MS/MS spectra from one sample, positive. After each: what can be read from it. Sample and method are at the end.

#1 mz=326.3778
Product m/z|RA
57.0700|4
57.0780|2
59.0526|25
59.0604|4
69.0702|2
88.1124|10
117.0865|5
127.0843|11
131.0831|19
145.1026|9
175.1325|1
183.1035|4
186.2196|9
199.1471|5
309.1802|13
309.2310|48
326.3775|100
Ion formula probably C22H48N+. The call may need more than this one scan. Some main peaks are unassigned, so the spectrum may be mixed. RT 105 s.

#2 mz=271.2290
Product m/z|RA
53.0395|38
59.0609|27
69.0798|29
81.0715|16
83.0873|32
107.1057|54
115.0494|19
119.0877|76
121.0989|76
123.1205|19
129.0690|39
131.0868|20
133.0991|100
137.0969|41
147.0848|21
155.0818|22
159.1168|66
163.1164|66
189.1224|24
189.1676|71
Fragments with one fitting formula: 59.0609 C2H7N2+, 53.0395 C4H5+. RT 108 s.

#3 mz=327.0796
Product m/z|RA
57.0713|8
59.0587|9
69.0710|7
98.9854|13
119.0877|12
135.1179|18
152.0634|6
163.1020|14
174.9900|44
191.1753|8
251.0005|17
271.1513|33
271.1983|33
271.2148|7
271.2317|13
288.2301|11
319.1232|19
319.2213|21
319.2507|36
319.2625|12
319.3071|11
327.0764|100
Fragments with one fitting formula: 69.0710 C5H9+. RT 108 s.

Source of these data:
Sample origin: Mus musculus
Genotype: wild type
Time: 1 year old
Material: retinal tissue
Study: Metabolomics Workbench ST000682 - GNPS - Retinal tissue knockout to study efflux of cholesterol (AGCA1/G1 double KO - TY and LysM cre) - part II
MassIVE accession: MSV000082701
